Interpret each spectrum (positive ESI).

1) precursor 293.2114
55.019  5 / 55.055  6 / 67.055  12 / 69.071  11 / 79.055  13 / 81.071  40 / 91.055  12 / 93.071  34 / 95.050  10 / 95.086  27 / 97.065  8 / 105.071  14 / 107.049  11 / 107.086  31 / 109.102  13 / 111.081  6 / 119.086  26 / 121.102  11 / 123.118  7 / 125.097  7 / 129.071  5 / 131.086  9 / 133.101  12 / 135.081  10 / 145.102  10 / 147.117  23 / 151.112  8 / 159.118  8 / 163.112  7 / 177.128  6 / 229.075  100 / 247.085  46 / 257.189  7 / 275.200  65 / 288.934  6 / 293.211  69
Composition C18H29O3+; not identified further. Retention time: 4.8 min.
Peaks: 293.211: C18H29O3+ precursor; 177.128: C12H17O+ (loss of C6H12O2); 163.112: C11H15O+ (loss of C7H14O2); 159.118: C12H15+ (loss of C6H14O3); 151.112: C10H15O+ (loss of C8H14O2); 147.117: C11H15+ (loss of C7H14O3); 145.102: C11H13+ (loss of C7H16O3); 135.081: C9H11O+ (loss of C9H18O2); 133.101: C10H13+ (loss of C8H16O3); 131.086: C10H11+ (loss of C8H18O3); 129.071: C10H9+ (loss of C8H20O3); 125.097: C8H13O+ (loss of C10H16O2); 123.118: C9H15+ (loss of C9H14O3); 121.102: C9H13+ (loss of C9H16O3); 119.086: C9H11+ (loss of C9H18O3); 111.081: C7H11O+ (loss of C11H18O2); 109.102: C8H13+ (loss of C10H16O3); 107.086: C8H11+ (loss of C10H18O3); 107.049: C7H7O+ (loss of C11H22O2); 105.071: C8H9+ (loss of C10H20O3); 97.065: C6H9O+ (loss of C12H20O2); 95.086: C7H11+ (loss of C11H18O3); 95.050: C6H7O+ (loss of C12H22O2); 93.071: C7H9+; 91.055: C7H7+; 81.071: C6H9+; 79.055: C6H7+; 69.071: C5H9+; 67.055: C5H7+; 55.055: C4H7+; 55.019: C3H3O+

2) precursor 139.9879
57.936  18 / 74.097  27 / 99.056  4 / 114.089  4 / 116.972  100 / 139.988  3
Likely inorganic or metal-containing ion. A better scan would help confirm this. Retention time: 4.8 min.

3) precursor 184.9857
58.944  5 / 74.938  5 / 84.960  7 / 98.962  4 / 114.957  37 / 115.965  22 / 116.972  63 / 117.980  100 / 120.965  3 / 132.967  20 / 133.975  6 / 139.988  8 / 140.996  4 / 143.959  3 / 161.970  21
Likely inorganic or metal-containing ion. Retention time: 4.8 min.

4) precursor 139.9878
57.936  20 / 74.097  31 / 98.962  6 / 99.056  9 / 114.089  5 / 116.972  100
Likely inorganic or metal-containing ion. A better scan would help confirm this. Retention time: 4.8 min.

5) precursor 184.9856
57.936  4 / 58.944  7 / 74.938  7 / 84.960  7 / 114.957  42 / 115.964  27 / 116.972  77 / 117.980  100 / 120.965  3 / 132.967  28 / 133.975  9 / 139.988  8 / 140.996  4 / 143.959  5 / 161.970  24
Likely inorganic or metal-containing ion. Retention time: 4.8 min.

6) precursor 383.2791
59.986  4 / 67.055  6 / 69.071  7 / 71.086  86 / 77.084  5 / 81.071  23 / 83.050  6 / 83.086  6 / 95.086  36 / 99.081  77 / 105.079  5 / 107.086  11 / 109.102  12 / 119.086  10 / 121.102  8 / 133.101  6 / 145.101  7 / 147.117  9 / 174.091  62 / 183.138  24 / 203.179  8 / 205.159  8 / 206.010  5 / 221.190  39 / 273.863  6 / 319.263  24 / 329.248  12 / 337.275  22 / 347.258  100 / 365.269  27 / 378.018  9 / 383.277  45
C22H39O5+; most likely C22H38O5 as [M+H]+. No structure assigned. Retention time: 4.9 min.
Possible structures for C22H38O5 [M+H]+ (probability): CCCCCC(=O)CCC1C(O)CC(=O)C1CCCCCCCCC(=O)O: 5%; CC(C)CCC(=O)C1=C(O)C(O)(C(O)CCC(C)C)C(CCC(C)C)C1=O: 4%; CCC(C)(C)C(=O)CCC1C(O)CC(=O)C1CCCCCCCCC(=O)O: 3%; other: 88%
Peaks: 383.277: C22H39O5+ precursor; 365.269: C22H37O4+ (loss of H2O); 337.275: C21H37O3+ (loss of CH2O2); 329.248: C22H33O2+ (loss of 3 H2O); 221.190: C15H25O+ (loss of C7H14O4); 205.159: C14H21O+ (loss of C8H18O4); 203.179: C15H23+ (loss of C7H16O5); 183.138: C11H19O2+; 147.117: C11H15+; 145.101: C11H13+; 133.101: C10H13+; 121.102: C9H13+; 119.086: C9H11+; 109.102: C8H13+; 107.086: C8H11+; 99.081: C6H11O+; 95.086: C7H11+; 83.086: C6H11+; 83.050: C5H7O+; 81.071: C6H9+; 71.086: C5H11+; 69.071: C5H9+; 67.055: C5H7+

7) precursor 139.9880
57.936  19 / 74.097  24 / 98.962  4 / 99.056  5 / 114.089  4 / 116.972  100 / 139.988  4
Likely inorganic or metal-containing ion. A better scan would help confirm this. Retention time: 4.9 min.

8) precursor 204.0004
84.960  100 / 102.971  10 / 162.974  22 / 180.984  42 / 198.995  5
Likely inorganic or metal-containing ion. Retention time: 4.9 min.

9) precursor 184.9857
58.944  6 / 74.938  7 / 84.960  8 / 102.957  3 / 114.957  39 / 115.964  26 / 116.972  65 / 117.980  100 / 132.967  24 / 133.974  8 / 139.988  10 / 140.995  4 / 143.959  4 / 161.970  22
Likely inorganic or metal-containing ion. Retention time: 4.9 min.

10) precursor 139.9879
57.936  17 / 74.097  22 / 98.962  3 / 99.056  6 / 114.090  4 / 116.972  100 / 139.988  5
Likely inorganic or metal-containing ion. A better scan would help confirm this. Retention time: 4.9 min.

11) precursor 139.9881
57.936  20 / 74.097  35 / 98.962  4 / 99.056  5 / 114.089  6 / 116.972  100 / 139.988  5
Likely inorganic or metal-containing ion. A better scan would help confirm this. Retention time: 4.9 min.

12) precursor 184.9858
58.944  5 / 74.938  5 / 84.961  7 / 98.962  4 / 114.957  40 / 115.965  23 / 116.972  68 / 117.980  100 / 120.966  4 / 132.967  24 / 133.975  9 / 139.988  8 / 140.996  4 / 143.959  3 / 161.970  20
Likely inorganic or metal-containing ion. Retention time: 5.0 min.

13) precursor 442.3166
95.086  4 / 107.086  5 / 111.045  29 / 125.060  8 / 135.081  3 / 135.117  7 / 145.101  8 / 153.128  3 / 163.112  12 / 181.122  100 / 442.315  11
Tentative composition C24H44NO6+. Retention time: 5.0 min.
Peaks: 442.315: C24H44NO6+ precursor; 181.122: C11H17O2+; 163.112: C11H15O+; 145.101: C11H13+; 135.117: C10H15+; 125.060: C7H9O2+; 111.045: C6H7O2+; 107.086: C8H11+

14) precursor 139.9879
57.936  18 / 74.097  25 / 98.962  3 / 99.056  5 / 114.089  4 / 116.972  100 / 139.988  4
Likely inorganic or metal-containing ion. A better scan would help confirm this. Retention time: 5.0 min.

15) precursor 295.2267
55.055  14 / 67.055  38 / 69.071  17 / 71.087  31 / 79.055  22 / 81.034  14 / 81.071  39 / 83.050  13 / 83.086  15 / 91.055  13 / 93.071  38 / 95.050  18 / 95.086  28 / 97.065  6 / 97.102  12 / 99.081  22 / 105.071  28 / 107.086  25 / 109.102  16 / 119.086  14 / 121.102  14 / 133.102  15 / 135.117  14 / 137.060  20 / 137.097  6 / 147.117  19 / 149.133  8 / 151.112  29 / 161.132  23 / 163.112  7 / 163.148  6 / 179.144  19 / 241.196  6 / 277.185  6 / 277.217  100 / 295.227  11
Tentatively the lipid FA 18:3;O (C18H30O3, [M+H]+). Retention time: 5.0 min.
Peaks: 295.227: C18H31O3+ precursor; 277.217: C18H29O2+ (loss of H2O); 241.196: C18H25+ (loss of 3 H2O); 179.144: C12H19O+ (loss of C6H12O2); 163.148: C12H19+ (loss of C6H12O3); 163.112: C11H15O+ (loss of C7H16O2); 161.132: C12H17+ (loss of C6H14O3); 151.112: C10H15O+ (loss of C8H16O2); 149.133: C11H17+ (loss of C7H14O3); 147.117: C11H15+ (loss of C7H16O3); 137.097: C9H13O+ (loss of C9H18O2); 137.060: C8H9O2+ (loss of C10H22O); 135.117: C10H15+ (loss of C8H16O3); 133.102: C10H13+ (loss of C8H18O3); 121.102: C9H13+ (loss of C9H18O3); 119.086: C9H11+ (loss of C9H20O3); 109.102: C8H13+ (loss of C10H18O3); 107.086: C8H11+ (loss of C10H20O3); 105.071: C8H9+ (loss of C10H22O3); 99.081: C6H11O+ (loss of C12H20O2); 97.102: C7H13+ (loss of C11H18O3); 97.065: C6H9O+ (loss of C12H22O2); 95.086: C7H11+; 95.050: C6H7O+; 93.071: C7H9+; 91.055: C7H7+; 83.086: C6H11+; 83.050: C5H7O+; 81.071: C6H9+; 81.034: C5H5O+; 79.055: C6H7+; 71.087: C5H11+; 69.071: C5H9+; 67.055: C5H7+; 55.055: C4H7+

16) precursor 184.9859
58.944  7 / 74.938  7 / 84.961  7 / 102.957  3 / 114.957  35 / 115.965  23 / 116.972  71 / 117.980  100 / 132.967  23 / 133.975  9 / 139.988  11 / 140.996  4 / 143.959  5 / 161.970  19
Likely inorganic or metal-containing ion. Retention time: 5.0 min.

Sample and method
Sample origin: Solanum melongena
Acquired on: Q Exactive
Material: leaves
Extract: ethyl acetate (100%)
Method: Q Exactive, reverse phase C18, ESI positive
Dataset: sdiv ecometabolomics toydataset
Accession: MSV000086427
